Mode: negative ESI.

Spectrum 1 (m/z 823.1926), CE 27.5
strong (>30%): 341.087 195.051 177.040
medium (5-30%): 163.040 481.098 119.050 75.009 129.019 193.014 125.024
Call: Low-mass fragments fit 125.024 C6H5O3-, 75.009 C2H3O3-.

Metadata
Source given for the study: Robinia pseudoacacia
Acquired on: Q Exactive
Dataset: Reference metabolome of Robinia pseudoacacia, several tissues, redundant spectra removed
